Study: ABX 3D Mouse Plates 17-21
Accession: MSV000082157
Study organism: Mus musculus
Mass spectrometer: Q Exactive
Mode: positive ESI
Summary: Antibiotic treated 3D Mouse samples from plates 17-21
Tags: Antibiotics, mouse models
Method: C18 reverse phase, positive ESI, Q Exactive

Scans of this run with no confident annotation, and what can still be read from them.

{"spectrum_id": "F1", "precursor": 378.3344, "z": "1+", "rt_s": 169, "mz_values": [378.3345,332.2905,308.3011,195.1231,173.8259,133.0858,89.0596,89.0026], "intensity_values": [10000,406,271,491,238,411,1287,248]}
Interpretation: No annotation.

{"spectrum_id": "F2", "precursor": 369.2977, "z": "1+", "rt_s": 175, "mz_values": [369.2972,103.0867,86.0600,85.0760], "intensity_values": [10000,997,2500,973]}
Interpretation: Composition C20H42NaO4+; not identified further. Another ion of the same compound would help confirm this.

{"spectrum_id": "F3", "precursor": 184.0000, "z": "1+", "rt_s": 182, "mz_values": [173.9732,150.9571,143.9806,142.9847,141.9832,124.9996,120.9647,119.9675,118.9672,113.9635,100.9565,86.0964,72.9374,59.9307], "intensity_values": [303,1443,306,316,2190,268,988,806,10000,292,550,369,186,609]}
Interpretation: Reads as inorganic or metal-containing ion. Estimated probability 0.80.

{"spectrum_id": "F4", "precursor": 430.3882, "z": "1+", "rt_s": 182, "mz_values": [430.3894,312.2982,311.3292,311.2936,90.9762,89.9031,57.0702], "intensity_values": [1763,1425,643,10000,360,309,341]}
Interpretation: Tentative composition C25H52NO4+. Estimated probability 0.87.
Structure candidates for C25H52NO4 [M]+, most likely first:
- bis(2-hydroxyethyl)-methyl-(2-octadecanoyloxyethyl)azanium, CCCCCCCCCCCCCCCCCC(=O)OCC[N+](C)(CCO)CCO, p=27%
- something else, p=73%
Assigned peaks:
- m/z 311.2936 C20H39O2+
- m/z 430.3894 precursor

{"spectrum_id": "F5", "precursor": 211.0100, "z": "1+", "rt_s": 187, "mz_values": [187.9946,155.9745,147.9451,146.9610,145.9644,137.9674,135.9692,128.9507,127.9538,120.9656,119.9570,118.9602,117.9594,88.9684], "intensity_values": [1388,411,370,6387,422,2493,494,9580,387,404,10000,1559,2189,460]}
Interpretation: Reads as inorganic or metal-containing ion. Estimated probability 0.80.

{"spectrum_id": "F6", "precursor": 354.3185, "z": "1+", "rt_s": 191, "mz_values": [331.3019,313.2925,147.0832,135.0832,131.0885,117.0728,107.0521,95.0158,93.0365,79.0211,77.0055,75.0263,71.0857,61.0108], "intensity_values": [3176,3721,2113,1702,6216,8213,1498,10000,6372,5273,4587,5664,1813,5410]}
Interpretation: No confident match or formula.

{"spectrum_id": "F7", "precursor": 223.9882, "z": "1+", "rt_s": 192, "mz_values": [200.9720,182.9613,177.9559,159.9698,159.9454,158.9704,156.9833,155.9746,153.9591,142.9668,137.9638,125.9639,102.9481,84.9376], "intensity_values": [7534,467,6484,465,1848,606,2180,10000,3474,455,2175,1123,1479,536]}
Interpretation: Reads as inorganic or metal-containing ion. Estimated probability 0.80.

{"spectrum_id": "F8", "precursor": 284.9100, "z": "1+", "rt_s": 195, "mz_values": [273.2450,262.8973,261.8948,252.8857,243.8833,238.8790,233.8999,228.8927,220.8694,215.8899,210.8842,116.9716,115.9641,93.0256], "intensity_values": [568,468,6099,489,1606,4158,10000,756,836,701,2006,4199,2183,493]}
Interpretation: Reads as inorganic or metal-containing ion. Estimated probability 0.80.

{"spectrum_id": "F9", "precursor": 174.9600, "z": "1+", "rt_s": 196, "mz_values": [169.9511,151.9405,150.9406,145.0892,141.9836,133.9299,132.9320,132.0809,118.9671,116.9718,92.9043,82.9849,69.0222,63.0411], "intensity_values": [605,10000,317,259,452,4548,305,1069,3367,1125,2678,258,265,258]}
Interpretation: Reads as inorganic or metal-containing ion. Estimated probability 0.80.

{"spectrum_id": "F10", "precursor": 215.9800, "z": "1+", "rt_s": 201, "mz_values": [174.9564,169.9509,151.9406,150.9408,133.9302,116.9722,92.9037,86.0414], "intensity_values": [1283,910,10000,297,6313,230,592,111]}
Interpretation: Reads as inorganic or metal-containing ion. Estimated probability 0.80.

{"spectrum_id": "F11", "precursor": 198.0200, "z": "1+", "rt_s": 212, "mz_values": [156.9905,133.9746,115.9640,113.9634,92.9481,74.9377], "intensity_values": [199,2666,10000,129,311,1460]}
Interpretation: Reads as inorganic or metal-containing ion. Estimated probability 0.80.

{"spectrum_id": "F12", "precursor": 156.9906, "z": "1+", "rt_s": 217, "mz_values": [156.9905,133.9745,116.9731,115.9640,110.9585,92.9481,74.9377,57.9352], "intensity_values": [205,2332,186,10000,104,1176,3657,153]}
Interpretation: Reads as inorganic or metal-containing ion. Estimated probability 0.80.

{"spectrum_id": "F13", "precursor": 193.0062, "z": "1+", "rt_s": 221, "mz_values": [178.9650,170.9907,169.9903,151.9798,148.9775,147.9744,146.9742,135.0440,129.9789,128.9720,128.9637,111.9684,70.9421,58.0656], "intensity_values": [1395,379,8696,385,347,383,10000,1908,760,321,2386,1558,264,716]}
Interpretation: Reads as inorganic or metal-containing ion. Estimated probability 0.80.

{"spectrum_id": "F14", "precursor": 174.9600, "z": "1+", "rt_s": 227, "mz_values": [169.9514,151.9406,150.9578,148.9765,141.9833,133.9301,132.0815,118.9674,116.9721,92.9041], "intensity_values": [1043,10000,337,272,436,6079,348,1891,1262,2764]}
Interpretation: Reads as inorganic or metal-containing ion. Estimated probability 0.80.

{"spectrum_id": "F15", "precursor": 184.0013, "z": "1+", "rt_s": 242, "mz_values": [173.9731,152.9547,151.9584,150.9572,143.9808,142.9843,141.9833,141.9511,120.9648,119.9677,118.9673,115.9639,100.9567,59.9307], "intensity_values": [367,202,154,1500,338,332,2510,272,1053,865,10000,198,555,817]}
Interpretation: Reads as inorganic or metal-containing ion. Estimated probability 0.80.

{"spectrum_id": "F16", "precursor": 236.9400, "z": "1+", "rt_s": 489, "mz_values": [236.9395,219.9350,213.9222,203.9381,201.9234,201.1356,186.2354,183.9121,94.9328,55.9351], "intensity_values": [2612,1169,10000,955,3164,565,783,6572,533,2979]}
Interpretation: Reads as inorganic or metal-containing ion. Estimated probability 0.80.

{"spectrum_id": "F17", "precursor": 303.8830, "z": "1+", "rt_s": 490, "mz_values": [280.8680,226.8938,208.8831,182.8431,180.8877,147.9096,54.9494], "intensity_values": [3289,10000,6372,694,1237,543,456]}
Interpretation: Reads as inorganic or metal-containing ion. Estimated probability 0.80.

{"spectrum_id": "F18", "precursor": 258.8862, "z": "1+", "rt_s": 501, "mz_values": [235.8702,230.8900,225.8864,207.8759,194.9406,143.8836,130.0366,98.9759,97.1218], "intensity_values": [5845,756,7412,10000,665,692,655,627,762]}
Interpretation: Reads as iron adduct ion (Fe2C4H5NO5+). Estimated probability 0.76.

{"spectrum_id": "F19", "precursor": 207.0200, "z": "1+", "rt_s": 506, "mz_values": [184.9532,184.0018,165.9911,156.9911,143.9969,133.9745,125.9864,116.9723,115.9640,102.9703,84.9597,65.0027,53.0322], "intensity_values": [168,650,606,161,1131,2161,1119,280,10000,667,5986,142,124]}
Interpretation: Reads as inorganic or metal-containing ion. Estimated probability 0.80.

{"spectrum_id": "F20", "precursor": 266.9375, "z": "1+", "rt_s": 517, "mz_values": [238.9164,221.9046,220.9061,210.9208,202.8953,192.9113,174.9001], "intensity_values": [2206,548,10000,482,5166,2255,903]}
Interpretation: Reads as inorganic or metal-containing ion. Estimated probability 0.80.

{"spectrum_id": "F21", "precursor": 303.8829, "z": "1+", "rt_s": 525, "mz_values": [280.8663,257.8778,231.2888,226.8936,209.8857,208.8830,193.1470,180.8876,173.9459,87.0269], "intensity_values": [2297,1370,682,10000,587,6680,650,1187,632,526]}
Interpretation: Reads as inorganic or metal-containing ion. Estimated probability 0.80.

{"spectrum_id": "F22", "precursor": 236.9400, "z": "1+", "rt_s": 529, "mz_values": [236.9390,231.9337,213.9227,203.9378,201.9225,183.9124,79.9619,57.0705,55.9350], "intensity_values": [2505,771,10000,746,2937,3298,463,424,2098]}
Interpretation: Reads as inorganic or metal-containing ion. Estimated probability 0.80.

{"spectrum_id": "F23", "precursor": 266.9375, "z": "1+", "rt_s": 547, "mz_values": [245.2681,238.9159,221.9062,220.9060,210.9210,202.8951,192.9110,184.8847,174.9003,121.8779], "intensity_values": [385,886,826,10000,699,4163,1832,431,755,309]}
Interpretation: Reads as inorganic or metal-containing ion. Estimated probability 0.80.

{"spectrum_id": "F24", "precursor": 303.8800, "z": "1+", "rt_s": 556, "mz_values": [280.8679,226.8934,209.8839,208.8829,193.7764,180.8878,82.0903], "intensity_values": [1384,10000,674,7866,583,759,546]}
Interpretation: Reads as inorganic or metal-containing ion. Estimated probability 0.80.

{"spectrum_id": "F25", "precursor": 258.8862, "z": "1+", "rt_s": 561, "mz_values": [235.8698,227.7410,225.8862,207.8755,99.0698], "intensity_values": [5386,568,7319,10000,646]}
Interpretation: Reads as iron adduct ion (Fe2C4H5NO5+). Estimated probability 0.76.

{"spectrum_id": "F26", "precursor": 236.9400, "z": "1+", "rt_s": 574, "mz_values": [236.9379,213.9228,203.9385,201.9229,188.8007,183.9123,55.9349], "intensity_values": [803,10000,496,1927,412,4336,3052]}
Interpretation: Reads as inorganic or metal-containing ion. Estimated probability 0.80.

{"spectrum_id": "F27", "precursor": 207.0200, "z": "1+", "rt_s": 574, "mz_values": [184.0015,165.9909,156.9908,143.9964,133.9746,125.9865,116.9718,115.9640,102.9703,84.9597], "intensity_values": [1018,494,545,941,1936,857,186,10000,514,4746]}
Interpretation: Reads as inorganic or metal-containing ion. Estimated probability 0.80.

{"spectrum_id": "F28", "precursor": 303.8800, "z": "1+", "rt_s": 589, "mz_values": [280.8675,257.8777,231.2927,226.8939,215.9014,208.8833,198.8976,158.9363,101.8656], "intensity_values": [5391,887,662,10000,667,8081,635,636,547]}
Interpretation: Reads as inorganic or metal-containing ion. Estimated probability 0.80.

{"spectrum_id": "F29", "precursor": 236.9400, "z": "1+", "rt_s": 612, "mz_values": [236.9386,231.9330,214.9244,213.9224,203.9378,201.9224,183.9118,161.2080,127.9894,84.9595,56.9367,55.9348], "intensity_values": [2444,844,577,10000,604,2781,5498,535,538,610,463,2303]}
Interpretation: Reads as inorganic or metal-containing ion. Estimated probability 0.80.
